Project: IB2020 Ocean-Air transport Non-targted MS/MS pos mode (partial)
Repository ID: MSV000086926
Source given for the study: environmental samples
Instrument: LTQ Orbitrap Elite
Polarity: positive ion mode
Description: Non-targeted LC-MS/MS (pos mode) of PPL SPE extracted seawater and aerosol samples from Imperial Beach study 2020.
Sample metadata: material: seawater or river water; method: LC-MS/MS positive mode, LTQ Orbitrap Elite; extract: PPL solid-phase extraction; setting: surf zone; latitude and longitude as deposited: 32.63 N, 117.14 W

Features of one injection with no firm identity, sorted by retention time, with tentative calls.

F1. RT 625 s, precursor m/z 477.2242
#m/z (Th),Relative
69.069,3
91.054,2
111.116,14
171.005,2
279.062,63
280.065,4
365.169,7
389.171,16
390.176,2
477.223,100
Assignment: Tentatively CC(C)C(=O)OCC(C)(C)C(OC(=O)c1ccccc1C(=O)OCc1ccccc1)C(C)C or a related isomer (C27H34O6, [M+Na]+). Class: Benzene and substituted derivatives.
Ranked candidates for C27H34O6 [M+Na]+: CC(C)C(=O)OCC(C)(C)C(OC(=O)c1ccccc1C(=O)OCc1ccccc1)C(C)C (56%); CCCC(=O)OCC(C)(C)C(OC(=O)c1ccccc1C(=O)OCc1ccccc1)C(C)C (8%); CC(C)C(=O)OC(C(C)C)C(C)(C)COC(=O)c1ccccc1C(=O)OCc1ccccc1 (in silico) (3%); none of these (33%)
Peak assignments: m/z 477.223 C27H34NaO6+ (precursor); m/z 389.171 C23H26NaO4+ (C4H8O2 lost); m/z 279.062 C15H12NaO4+; m/z 111.116 C8H15+; m/z 69.069 C5H9+

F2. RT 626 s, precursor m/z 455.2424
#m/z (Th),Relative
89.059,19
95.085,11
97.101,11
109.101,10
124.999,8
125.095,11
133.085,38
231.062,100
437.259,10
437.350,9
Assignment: Best ion formula, uncertain: C27H35O6+. A better scan would help confirm this.

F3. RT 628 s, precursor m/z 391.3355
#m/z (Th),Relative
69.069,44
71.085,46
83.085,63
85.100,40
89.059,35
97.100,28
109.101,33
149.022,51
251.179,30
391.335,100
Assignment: Composition C29H43+; not identified further. Class: Steroids and steroid derivatives. A better scan would help confirm this.
Peak assignments: m/z 391.335 C29H43+ (precursor); m/z 251.179 C19H23+; m/z 109.101 C8H13+; m/z 97.100 C7H13+; m/z 85.100 C6H13+; m/z 83.085 C6H11+; m/z 71.085 C5H11+; m/z 69.069 C5H9+

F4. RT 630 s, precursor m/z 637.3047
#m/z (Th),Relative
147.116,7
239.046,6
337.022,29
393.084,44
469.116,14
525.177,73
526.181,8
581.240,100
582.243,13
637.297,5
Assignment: Best ion formula, uncertain: C33H51O8P2+.
Ranked candidates for C33H50O8P2 [M+H]+: CC(C)(C)c1ccc(OP2(=O)OCC3(CO2)COP(=O)(Oc2ccc(C(C)(C)C)cc2C(C)(C)C)OC3)c(C(C)(C)C)c1 (47%); none of these (53%)
Peak assignments: m/z 637.297 C33H51O8P2+ (precursor); m/z 581.240 C29H43O8P2+ (C4H8 lost); m/z 525.177 C25H35O8P2+; m/z 469.116 C21H27O8P2+; m/z 393.084 C15H23O8P2+; m/z 337.022 C11H15O8P2+; m/z 239.046 C11H12O4P+; m/z 147.116 C11H15+

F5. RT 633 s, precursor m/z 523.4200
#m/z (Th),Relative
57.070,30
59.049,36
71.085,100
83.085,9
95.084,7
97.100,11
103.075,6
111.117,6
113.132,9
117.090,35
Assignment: Best ion formula, uncertain: C28H59O8+.
Peak assignments: m/z 117.090 C6H13O2+; m/z 113.132 C8H17+; m/z 111.117 C8H15+; m/z 103.075 C5H11O2+; m/z 97.100 C7H13+; m/z 95.084 C7H11+; m/z 83.085 C6H11+; m/z 71.085 C5H11+; m/z 59.049 C3H7O+; m/z 57.070 C4H9+

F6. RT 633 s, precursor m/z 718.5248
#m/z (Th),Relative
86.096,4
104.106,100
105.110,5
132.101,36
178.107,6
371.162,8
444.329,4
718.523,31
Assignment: Best ion formula, uncertain: C42H72NO8+.
Peak assignments: m/z 718.523 C42H72NO8+ (precursor); m/z 444.329 C24H46NO6+; m/z 371.162 C25H23O3+; m/z 178.107 C7H16NO4+; m/z 132.101 C6H14NO2+; m/z 104.106 C5H14NO+

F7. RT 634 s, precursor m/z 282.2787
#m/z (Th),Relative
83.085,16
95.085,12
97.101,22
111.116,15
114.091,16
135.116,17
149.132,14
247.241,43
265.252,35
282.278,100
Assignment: A weak lead: FA 18:1 amide, C18H35NO, [M+H]+.
Peak assignments: m/z 282.278 C18H36NO+ (precursor); m/z 265.252 C18H33O+ (NH3 lost); m/z 247.241 C18H31+ (H2O + NH3 lost); m/z 149.132 C11H17+; m/z 135.116 C10H15+; m/z 114.091 C6H12NO+; m/z 111.116 C8H15+; m/z 97.101 C7H13+; m/z 95.085 C7H11+; m/z 83.085 C6H11+

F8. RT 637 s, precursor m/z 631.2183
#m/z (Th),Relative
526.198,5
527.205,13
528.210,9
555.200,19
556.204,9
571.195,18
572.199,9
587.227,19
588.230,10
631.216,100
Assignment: C36H31N4O7+; most likely C36H30N4O7 as [M+H]+. No structure assigned.
Ranked candidates for C36H30N4O7 [M+H]+: C=CC1=C(C(=O)OC)c2cc3[nH]c(cc4nc(c5c6[nH]c(cc1n2)c(C)c6C(=O)C5C(=O)OC)C(C=CC(=O)O)=C4C)c(C)c3C=C (22%); none of these (78%)
Peak assignments: m/z 631.216 C36H31N4O7+ (precursor); m/z 587.227 C35H31N4O5+ (CO2 lost); m/z 571.195 C34H27N4O5+ (C2H4O2 lost); m/z 555.200 C34H27N4O4+ (C2H4O3 lost)

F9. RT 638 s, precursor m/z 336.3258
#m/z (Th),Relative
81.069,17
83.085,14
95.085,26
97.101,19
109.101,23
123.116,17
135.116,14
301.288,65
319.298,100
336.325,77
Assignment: Composition C22H42NO+; not identified further.
Peak assignments: m/z 336.325 C22H42NO+ (precursor); m/z 319.298 C22H39O+ (NH3 lost); m/z 301.288 C22H37+ (H2O + NH3 lost); m/z 135.116 C10H15+; m/z 123.116 C9H15+; m/z 109.101 C8H13+; m/z 97.101 C7H13+; m/z 95.085 C7H11+; m/z 83.085 C6H11+; m/z 81.069 C6H9+

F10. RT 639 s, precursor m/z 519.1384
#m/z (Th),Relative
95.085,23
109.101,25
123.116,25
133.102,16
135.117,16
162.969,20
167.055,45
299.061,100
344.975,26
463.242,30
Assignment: Likely siloxane background ion. A better scan would help confirm this.

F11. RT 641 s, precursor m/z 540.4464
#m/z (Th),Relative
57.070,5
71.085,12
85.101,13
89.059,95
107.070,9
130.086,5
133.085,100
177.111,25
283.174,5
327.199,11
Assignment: Tentatively CCCCCCCCCCCCCCOCCOCCOCCOCCOCCOCCOCCO or a related isomer (C28H58O8, [M+NH4]+). Class: Organooxygen compounds.
Ranked candidates for C28H58O8 [M+NH4]+: CCCCCCCCCCCCCCOCCOCCOCCOCCOCCOCCOCCO (49%); none of these (51%)
Peak assignments: m/z 327.199 C14H31O8+; m/z 283.174 C12H27O7+; m/z 107.070 C4H11O3+; m/z 85.101 C6H13+; m/z 71.085 C5H11+; m/z 57.070 C4H9+

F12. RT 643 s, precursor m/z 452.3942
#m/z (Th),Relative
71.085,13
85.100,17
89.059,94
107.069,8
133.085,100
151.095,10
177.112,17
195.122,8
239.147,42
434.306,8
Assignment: [M+NH4]+ of C24H50O6; probably CCCCCCCCCCCCCCOCCOCCOCCOCCOCCO or a near isomer. Class: Organooxygen compounds.
Ranked candidates for C24H50O6 [M+NH4]+: CCCCCCCCCCCCCCOCCOCCOCCOCCOCCO (73%); none of these (27%)
Peak assignments: m/z 239.147 C10H23O6+; m/z 195.122 C8H19O5+; m/z 151.095 C6H15O4+; m/z 107.069 C4H11O3+; m/z 85.100 C6H13+; m/z 71.085 C5H11+

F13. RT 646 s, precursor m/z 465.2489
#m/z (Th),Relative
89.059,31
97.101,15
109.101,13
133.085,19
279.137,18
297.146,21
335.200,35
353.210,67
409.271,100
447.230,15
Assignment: C20H42NaO8S+; most likely C20H42O8S as [M+Na]+. No structure assigned. A better scan would help confirm this.
Ranked candidates for C20H42O8S [M+Na]+: CCCCCCCCCCCCOCCOCCOCCOCCOS(=O)(=O)O (15%); none of these (85%)
Peak assignments: m/z 133.085 C6H13O3+; m/z 109.101 C8H13+; m/z 97.101 C7H13+; m/z 89.059 C4H9O2+

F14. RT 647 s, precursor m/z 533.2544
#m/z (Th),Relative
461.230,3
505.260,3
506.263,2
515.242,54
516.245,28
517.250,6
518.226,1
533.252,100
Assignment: Best ion formula, uncertain: C33H33N4O3+.
Peak assignments: m/z 533.252 C33H33N4O3+ (precursor); m/z 515.242 C33H31N4O2+ (H2O lost); m/z 461.230 C30H29N4O+ (C3H4O2 lost)

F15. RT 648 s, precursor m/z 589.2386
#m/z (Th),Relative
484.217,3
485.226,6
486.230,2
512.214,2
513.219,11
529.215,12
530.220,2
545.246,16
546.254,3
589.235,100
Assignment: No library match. Formula: undetermined. Mass differences fit CO2 to 545.246, C2H4O2 to 529.215.
